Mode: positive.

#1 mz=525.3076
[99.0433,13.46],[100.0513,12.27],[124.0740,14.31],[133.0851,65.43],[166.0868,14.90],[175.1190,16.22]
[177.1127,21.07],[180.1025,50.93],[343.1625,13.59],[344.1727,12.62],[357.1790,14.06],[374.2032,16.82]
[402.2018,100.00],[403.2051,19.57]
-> Not annotated. It comes off at 5.2 min.

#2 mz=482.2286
[124.0772,20.54],[166.0856,18.41] "C9H12NO2+",[180.1027,20.68],[194.0791,13.65],[299.1371,20.04] "C17H19N2O3+",[330.1563,24.80] "C18H22N2O4+•"
[331.1655,20.40] "C18H23N2O4+",[343.1628,14.78],[358.1508,69.29] "C19H22N2O5+•",[359.1588,100.00] "C19H23N2O5+",[360.1567,21.96],[448.2863,18.55]
[466.2929,36.33],[467.2952,14.15]
-> Ion formula probably C26H32N3O6+. May be an in-source fragment. It comes off at 5.7 min.

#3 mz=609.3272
[124.0756,7.73] "C7H10NO+",[164.0693,4.17] "C9H10NO2+",[180.1018,100.00],[181.1042,12.51],[182.0794,5.63],[303.1695,47.29] "C17H23N2O3+"
[304.1724,9.40],[317.1484,5.33] "C17H21N2O4+",[484.2426,5.94] "C26H34N3O6+"
-> Likely formula C33H44N4O7 ([M+H]+, ion C33H45N4O7+). Class: Tetrapyrroles and derivatives. It comes off at 5.8 min.
Chance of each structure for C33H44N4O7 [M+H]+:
CCC1=C(C)C(Cc2[nH]c(Cc3[nH]c(CC4NC(=O)C(C)=C4CCO)c(C)c3CCC(=O)O)c(CCC(=O)O)c2C)NC1=O: 0.30
CC=C1C(=O)NC(Cc2[nH]c(Cc3[nH]c(=CC4NC(=O)C(C)C4CC)c(=CO)c3CCC(=O)O)c(CCC(=O)O)c2C)C1C: 0.04
CCC1C(=O)NC(Cc2[nH]c(Cc3[nH]c(C=C4NC(=O)C(C)C4CC)c(C)c3CCC(=O)O)c(CCC(=O)O)c2C)C1=CO: 0.04
none of these: 0.62

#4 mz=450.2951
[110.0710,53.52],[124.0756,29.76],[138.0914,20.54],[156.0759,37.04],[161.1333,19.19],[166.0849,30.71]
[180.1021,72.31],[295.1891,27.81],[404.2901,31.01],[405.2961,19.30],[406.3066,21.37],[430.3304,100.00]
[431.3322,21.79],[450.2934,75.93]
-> Mass differences fit CH2O2 to 404.2901. Fragments with one fitting formula: 156.0759 C6H10N3O2+, 138.0914 C8H12NO+, 124.0756 C7H10NO+, 110.0710 C5H8N3+. Often a marker: 110.0710 (histidine immonium); isomers are possible. It comes off at 5.5 min.

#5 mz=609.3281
[124.0752,7.59] "C7H10NO+",[164.0707,3.14],[180.1020,100.00],[181.1046,10.12],[182.0794,4.10],[301.1539,3.55]
[303.1700,41.26] "C17H23N2O3+",[304.1732,8.44],[317.1492,4.00],[484.2425,6.44] "C26H34N3O6+"
-> Likely formula C33H44N4O7 ([M+H]+, ion C33H45N4O7+). Class: Tetrapyrroles and derivatives. It comes off at 5.8 min.
Chance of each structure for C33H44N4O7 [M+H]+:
CCC1=C(C)C(Cc2[nH]c(Cc3[nH]c(CC4NC(=O)C(C)=C4CCO)c(C)c3CCC(=O)O)c(CCC(=O)O)c2C)NC1=O: 0.30
CC=C1C(=O)NC(Cc2[nH]c(Cc3[nH]c(=CC4NC(=O)C(C)C4CC)c(=CO)c3CCC(=O)O)c(CCC(=O)O)c2C)C1C: 0.04
CCC1C(=O)NC(Cc2[nH]c(Cc3[nH]c(C=C4NC(=O)C(C)C4CC)c(C)c3CCC(=O)O)c(CCC(=O)O)c2C)C1=CO: 0.04
none of these: 0.62

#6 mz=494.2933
[396.3258,45.83] "C27H42NO+ loss of H2O4S",[397.3284,12.26],[414.3365,100.00] "C27H44NO2+ loss of SO3",[415.3391,28.20],[416.3424,3.23],[494.2921,11.56] "precursor"
-> Likely formula C27H43NO5S ([M+H]+, ion C27H44NO5S+). It comes off at 5.6 min.

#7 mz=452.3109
[110.0707,69.63] "C5H8N3+",[124.0755,34.16] "C7H10NO+",[138.0914,13.83] "C8H12NO+",[156.0775,33.91],[166.0866,26.32] "C9H12NO2+",[180.1013,34.79]
[195.1155,12.96] "C15H15+",[251.1810,16.60],[329.1479,23.40],[330.1505,12.10],[343.1637,31.86],[381.2763,13.51] "C24H35N3O+•"
[406.3048,46.00] "C23H40N3O3+ loss of CH2O2",[452.3098,100.00] "precursor"
-> Likely formula C24H41N3O5 ([M+H]+, ion C24H42N3O5+). Class: Carboxylic acids and derivatives. A better scan would help confirm this. It comes off at 5.8 min.
Chance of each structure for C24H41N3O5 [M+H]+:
O=C(O)CCCCCCCCCCCCCCCCC(=O)NC(Cc1cnc[nH]1)C(=O)O (in silico): 0.11
O=C(CCCCCCCC1OC1CCCCCCCCO)NC(Cc1cnc[nH]1)C(=O)O (in silico): 0.04
none of these: 0.85

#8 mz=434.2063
[124.0751,11.47] "C7H10NO+",[144.0441,100.00] "C9H6NO+",[145.0467,9.28],[148.0762,23.18] "C9H10NO+",[161.1339,8.94],[166.0859,43.48] "C9H12NO2+"
[180.1005,14.42],[242.1197,13.49],[247.1210,10.44],[291.1126,16.43] "C18H15N2O2+",[303.1690,9.69] "C17H23N2O3+",[309.1232,62.84] "C18H17N2O3+"
[310.1285,13.90],[414.3340,11.54]
-> Likely formula C25H27N3O4 ([M+H]+, ion C25H28N3O4+). A better scan would help confirm this. It comes off at 6.0 min.

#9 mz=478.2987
[380.3313,100.00] "C27H42N+ loss of H2O4S",[381.3340,30.52],[382.3383,4.58],[398.3416,32.45] "C27H44NO+ loss of SO3",[399.3438,10.64],[478.2978,31.81] "precursor"
-> Ion formula probably C27H44NO4S+. Class: Steroids and steroid derivatives. It comes off at 5.9 min.

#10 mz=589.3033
[299.1390,8.22] "C17H19N2O3+",[333.1833,6.71] "C23H25O2+",[346.1913,14.66] "C22H24N3O+",[348.2069,21.35] "C22H26N3O+",[392.1964,12.14] "C23H26N3O3+",[405.2042,7.42] "C26H29O4+"
[406.2119,16.44] "C24H28N3O3+",[421.2354,17.85] "C27H33O4+",[447.2137,6.42],[464.2182,100.00],[465.2245,77.44],[466.2311,37.43] "C26H32N3O5+"
[467.2356,10.26],[589.3015,19.81] "precursor"
-> Likely formula C33H40N4O6 ([M+H]+, ion C33H41N4O6+). Class: Tetrapyrroles and derivatives. It comes off at 6.1 min.
Chance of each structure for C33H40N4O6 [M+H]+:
CC=C1C(=CC2=NC(=Cc3[nH]c(CC4NC(=O)C(CC)=C4C)c(C)c3CCC(=O)O)C(CCC(=O)O)=C2C)NC(=O)C1C (in silico): 0.13
none of these: 0.87

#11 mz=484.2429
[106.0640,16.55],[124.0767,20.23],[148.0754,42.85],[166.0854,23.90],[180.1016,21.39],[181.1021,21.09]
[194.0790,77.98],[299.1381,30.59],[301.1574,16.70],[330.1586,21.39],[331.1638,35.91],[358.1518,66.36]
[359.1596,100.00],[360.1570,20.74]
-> Unknown. It comes off at 5.7 min.

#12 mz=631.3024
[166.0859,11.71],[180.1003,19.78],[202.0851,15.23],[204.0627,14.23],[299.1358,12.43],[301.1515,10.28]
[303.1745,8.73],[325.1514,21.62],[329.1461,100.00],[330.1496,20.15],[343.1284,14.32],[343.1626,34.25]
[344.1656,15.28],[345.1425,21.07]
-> Tentative formulas, best first: C24H47N4O15+ 0.13. It comes off at 5.9 min.

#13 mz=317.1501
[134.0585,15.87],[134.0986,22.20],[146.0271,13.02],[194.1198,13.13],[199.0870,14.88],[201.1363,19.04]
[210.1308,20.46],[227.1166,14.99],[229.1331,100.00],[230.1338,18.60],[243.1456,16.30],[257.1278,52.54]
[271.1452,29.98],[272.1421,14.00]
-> Ion formula probably C17H21N2O4+. A better scan would help confirm this. It comes off at 6.0 min.

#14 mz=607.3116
[124.0765,10.41],[166.0865,8.22] "C9H12NO2+",[180.1014,100.00],[181.1053,17.64],[182.0813,7.80] "C9H12NO3+",[301.1540,11.67] "C17H21N2O3+"
[303.1696,57.47] "C17H23N2O3+",[315.1321,21.67] "C17H19N2O4+",[462.2013,10.68] "C26H28N3O5+",[463.2079,9.75],[464.2163,23.71] "C26H30N3O5+",[465.2273,8.55] "C28H33O6+"
[482.2250,11.85],[605.2994,8.04]
-> Ion formula probably C33H43N4O7+. Class: Tetrapyrroles and derivatives. It comes off at 5.5 min.

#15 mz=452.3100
[110.0709,84.03] "C5H8N3+",[124.0749,30.42] "C7H10NO+",[126.0914,18.66] "C7H12NO+",[156.0766,50.10] "C6H10N3O2+",[166.0860,51.56] "C9H12NO2+",[167.0904,17.87]
[180.1019,40.94],[181.0549,17.20],[199.1498,20.47],[247.1289,16.06] "C10H19N2O5+",[272.1498,19.35],[327.1295,20.47]
[406.3026,34.16],[452.3099,100.00] "precursor"
-> Likely formula C24H41N3O5 ([M+H]+, ion C24H42N3O5+). A better scan would help confirm this. It comes off at 5.7 min.

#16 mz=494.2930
[396.3261,45.29] "C27H42NO+ loss of H2O4S",[397.3281,14.90],[414.3367,100.00] "C27H44NO2+ loss of SO3",[415.3392,25.02],[416.3431,4.10],[494.2920,13.23] "precursor"
-> Likely formula C27H43NO5S ([M+H]+, ion C27H44NO5S+). It comes off at 5.5 min.

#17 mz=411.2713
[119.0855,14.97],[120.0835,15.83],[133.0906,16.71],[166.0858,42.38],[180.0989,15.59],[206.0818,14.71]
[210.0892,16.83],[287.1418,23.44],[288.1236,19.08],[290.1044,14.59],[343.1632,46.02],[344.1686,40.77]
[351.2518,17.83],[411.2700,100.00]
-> Fragments with one fitting formula: 119.0855 C9H11+. It comes off at 5.7 min.

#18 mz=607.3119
[124.0755,5.40] "C7H10NO+",[180.1015,100.00],[181.1039,10.85],[301.1521,6.25],[303.1698,42.46] "C17H23N2O3+",[304.1718,10.09]
[315.1323,3.74],[317.1502,7.19],[347.1580,3.41],[357.1799,8.73] "C20H25N2O4+",[464.2178,3.04],[482.2278,3.52]
-> Likely formula C33H42N4O7 ([M+H]+, ion C33H43N4O7+). Class: Tetrapyrroles and derivatives. It comes off at 5.8 min.

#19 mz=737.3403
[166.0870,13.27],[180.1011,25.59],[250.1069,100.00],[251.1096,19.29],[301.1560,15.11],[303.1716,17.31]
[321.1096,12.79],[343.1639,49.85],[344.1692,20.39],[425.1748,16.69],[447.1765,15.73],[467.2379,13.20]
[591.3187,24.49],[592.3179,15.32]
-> No annotation. It comes off at 5.7 min.

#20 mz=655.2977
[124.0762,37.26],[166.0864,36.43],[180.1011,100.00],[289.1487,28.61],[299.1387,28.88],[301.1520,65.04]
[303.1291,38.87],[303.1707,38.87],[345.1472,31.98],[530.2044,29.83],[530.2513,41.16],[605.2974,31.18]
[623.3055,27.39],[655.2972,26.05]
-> Fragments with one fitting formula: 166.0864 C9H12NO2+. It comes off at 5.8 min.

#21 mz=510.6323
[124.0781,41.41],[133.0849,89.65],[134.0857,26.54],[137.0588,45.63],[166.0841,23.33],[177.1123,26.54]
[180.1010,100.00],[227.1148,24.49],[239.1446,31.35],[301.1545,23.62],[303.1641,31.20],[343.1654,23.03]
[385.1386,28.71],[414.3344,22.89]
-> No annotation. It comes off at 5.2 min.

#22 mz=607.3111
[124.0750,7.61] "C7H10NO+",[166.0841,4.39],[180.1016,100.00],[181.1047,11.93],[257.1646,6.29] "C16H21N2O+",[301.1542,8.79] "C17H21N2O3+"
[303.1697,59.38] "C17H23N2O3+",[304.1728,9.86],[315.1321,8.12] "C17H19N2O4+",[317.1485,20.81] "C17H21N2O4+",[318.1535,5.21],[357.1810,7.35] "C20H25N2O4+"
[482.2279,8.34] "C26H32N3O6+",[484.2440,3.96]
-> Likely formula C33H42N4O7 ([M+H]+, ion C33H43N4O7+). Class: Tetrapyrroles and derivatives. It comes off at 5.7 min.

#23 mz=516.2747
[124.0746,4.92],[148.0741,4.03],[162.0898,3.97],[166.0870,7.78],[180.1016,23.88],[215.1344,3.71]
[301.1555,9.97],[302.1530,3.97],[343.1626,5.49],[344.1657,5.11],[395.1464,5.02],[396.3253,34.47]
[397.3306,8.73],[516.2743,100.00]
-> Ion formula probably C27H43NNaO5S+. This ion alone may not settle the call. It comes off at 5.6 min.

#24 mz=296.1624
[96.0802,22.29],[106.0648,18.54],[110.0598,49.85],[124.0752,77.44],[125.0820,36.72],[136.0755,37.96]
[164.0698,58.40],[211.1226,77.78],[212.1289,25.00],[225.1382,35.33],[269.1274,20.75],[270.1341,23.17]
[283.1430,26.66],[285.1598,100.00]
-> Fragments with one fitting formula: 136.0755 C8H10NO+, 125.0820 C5H9N4+, 124.0752 C7H10NO+, 110.0598 C6H8NO+, 106.0648 C7H8N+, 96.0802 C6H10N+. Often a marker: 136.0755 (tyrosine immonium); isomers are possible. It comes off at 5.3 min.

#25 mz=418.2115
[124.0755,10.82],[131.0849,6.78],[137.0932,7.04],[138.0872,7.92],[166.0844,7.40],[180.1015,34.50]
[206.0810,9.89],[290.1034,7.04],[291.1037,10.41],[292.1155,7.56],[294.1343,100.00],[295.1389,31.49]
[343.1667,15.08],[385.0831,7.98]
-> Fragments with one fitting formula: 131.0849 C10H11+, 124.0755 C7H10NO+. It comes off at 5.5 min.

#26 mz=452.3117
[110.0707,53.22] "C5H8N3+",[111.0746,7.98],[124.0753,19.20] "C7H10NO+",[144.0767,10.64] "C5H10N3O2+",[156.0776,35.94],[162.1371,8.43]
[166.0863,19.38] "C9H12NO2+",[180.1021,29.25],[272.1506,34.89],[291.2095,8.04] "C22H27+",[327.1365,8.30],[343.1615,12.38]
[406.3047,32.03] "C23H40N3O3+ loss of CH2O2",[452.3107,100.00] "precursor"
-> Ion formula probably C24H42N3O5+. It comes off at 5.6 min.
Chance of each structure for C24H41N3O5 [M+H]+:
O=C(O)CCCCCCCCCCCCCCCCC(=O)NC(Cc1cnc[nH]1)C(=O)O (in silico): 0.13
none of these: 0.87

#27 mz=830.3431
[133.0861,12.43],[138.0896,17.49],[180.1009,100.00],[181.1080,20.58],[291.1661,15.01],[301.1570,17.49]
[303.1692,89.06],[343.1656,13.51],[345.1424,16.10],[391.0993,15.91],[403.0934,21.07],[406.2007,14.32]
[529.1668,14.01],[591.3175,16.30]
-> Fragments with one fitting formula: 133.0861 C6H13O3+. It comes off at 5.6 min.

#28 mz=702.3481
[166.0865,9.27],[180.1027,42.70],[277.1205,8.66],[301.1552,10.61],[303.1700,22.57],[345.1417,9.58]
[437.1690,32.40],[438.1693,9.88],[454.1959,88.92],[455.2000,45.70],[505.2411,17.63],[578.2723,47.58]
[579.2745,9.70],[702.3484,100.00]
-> Tentative formulas, best first: C41H47F3N3O4+ 0.83. The first would be C41H46F3N3O4 as [M+H]+. Assuming C41H47F3N3O4+: main product ions: 438.1693 C28H24NO4+, 345.1417 C16H20F3N2O3+. It comes off at 5.7 min.

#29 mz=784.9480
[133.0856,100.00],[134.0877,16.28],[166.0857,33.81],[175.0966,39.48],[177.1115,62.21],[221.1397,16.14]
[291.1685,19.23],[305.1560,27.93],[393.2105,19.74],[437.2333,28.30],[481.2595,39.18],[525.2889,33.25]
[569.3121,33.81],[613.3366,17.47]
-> Fragments with one fitting formula: 133.0856 C6H13O3+. Often a marker: 133.0856 (polyethylene glycol unit); isomers are possible. It comes off at 5.2 min.

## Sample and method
Listed for the study as a whole: Homo sapiens, Rattus norvegicus
MS platform: maXis
Preparation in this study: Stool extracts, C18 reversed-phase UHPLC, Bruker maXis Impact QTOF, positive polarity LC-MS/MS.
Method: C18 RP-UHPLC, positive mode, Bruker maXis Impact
Material: stool
Data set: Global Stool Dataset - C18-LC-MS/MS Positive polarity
Keywords: Stool
